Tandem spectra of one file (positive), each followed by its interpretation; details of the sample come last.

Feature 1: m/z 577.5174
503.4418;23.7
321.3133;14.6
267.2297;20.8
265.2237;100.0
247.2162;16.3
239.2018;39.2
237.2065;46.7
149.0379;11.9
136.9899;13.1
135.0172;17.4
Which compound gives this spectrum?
Ion formula C37H69O4+; adduct and structure open. This scan alone may not settle the call. It comes off at 16.7 min.

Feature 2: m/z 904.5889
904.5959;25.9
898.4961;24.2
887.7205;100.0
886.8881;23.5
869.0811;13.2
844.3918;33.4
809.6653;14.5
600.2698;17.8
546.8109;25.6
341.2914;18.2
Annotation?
Best ion formula, uncertain: C47H87NO13P+. Some main peaks are unassigned, so the spectrum may be mixed. It comes off at 16.9 min.

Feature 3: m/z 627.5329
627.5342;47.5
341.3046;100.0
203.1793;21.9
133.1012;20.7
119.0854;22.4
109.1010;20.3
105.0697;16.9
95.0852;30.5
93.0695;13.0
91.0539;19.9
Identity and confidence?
Best ion formula, uncertain: C41H71O4+. It comes off at 17.0 min.
Fragment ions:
  91.0539 = C7H7+
  93.0695 = C7H9+
  95.0852 = C7H11+
  105.0697 = C8H9+
  109.1010 = C8H13+
  119.0854 = C9H11+
  133.1012 = C10H13+
  203.1793 = C15H23+
  341.3046 = C21H41O3+
  627.5342 = C41H71O4+ precursor

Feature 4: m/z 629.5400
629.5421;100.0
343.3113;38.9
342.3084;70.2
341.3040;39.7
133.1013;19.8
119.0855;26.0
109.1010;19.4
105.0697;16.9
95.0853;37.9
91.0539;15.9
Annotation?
Best ion formula, uncertain: C41H71O4+. The selected precursor is its M+2 isotope peak. (p = 0.85). It comes off at 17.0 min.

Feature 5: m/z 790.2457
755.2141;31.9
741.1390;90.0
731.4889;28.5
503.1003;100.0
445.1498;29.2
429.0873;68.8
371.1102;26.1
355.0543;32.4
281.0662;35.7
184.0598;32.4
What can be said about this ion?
Reads as siloxane background ion. This scan alone may not settle the call. (p = 0.93). It comes off at 17.1 min.

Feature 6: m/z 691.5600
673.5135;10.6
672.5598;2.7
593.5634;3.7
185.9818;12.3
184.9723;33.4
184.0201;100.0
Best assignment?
Reads as inorganic or metal-containing ion. (p = 0.65). It comes off at 17.2 min.

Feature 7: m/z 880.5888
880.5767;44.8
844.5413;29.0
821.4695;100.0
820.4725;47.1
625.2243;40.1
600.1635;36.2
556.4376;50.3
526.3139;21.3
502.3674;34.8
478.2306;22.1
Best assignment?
Best ion formula, uncertain: C45H87NO13P+. This scan alone may not settle the call. It comes off at 17.2 min.

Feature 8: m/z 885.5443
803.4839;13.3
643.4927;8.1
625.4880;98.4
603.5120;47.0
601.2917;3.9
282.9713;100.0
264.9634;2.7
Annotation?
Likely formula C45H83O13P ([M+Na]+, ion C45H83NaO13P+). Likely class: Glycerophospholipids. This scan alone may not settle the call. (p = 0.79). It comes off at 17.2 min.

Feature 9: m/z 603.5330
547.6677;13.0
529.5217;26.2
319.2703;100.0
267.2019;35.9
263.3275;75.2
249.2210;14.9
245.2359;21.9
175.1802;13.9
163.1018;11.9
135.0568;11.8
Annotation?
Best ion formula, uncertain: C39H71O4+. Some main peaks are unassigned, so the spectrum may be mixed. It comes off at 17.3 min.

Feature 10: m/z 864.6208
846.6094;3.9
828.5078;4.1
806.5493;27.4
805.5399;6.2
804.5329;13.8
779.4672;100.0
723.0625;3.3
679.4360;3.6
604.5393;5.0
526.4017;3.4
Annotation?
Best ion formula, uncertain: C46H90NO11S+. This scan alone may not settle the call. Some main peaks are unassigned, so the spectrum may be mixed. It comes off at 17.3 min.

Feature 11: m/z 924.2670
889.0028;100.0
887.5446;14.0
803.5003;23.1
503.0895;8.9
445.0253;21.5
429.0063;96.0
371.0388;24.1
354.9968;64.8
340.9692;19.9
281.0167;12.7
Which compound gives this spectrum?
Reads as siloxane background ion. This scan alone may not settle the call. (p = 0.93). It comes off at 17.4 min.

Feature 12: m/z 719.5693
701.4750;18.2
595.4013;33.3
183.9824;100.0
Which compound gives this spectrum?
Best ion formula, uncertain: C39H80N2O7P+. This scan alone may not settle the call. Some main peaks are unassigned, so the spectrum may be mixed. It comes off at 17.5 min.

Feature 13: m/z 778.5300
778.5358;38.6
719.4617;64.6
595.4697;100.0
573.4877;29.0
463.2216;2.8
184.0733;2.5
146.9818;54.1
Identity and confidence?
Best ion formula, uncertain: C42H78NNaO8P+. (p = 0.51). It comes off at 17.5 min.
Fragment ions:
  146.9818 = C2H5NaO4P+
  573.4877 = C37H65O4+
  719.4617 = C39H69NaO8P+ loss of C3H9N
  778.5358 = C42H78NNaO8P+ precursor

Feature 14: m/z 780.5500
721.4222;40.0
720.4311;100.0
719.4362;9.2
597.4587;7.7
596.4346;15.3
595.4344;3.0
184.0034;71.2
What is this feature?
Best ion formula, uncertain: C44H79NO8P+. This scan alone may not settle the call. Some main peaks are unassigned, so the spectrum may be mixed. It comes off at 17.7 min.

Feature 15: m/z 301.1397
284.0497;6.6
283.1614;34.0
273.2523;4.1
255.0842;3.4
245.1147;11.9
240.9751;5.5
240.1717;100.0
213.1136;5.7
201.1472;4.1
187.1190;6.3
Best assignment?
Ion formula C16H22NaO4+; adduct and structure open. This ion alone may not settle the call. It comes off at 17.7 min.

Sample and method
Mass spectrometer: LTQ Velos ETD
Study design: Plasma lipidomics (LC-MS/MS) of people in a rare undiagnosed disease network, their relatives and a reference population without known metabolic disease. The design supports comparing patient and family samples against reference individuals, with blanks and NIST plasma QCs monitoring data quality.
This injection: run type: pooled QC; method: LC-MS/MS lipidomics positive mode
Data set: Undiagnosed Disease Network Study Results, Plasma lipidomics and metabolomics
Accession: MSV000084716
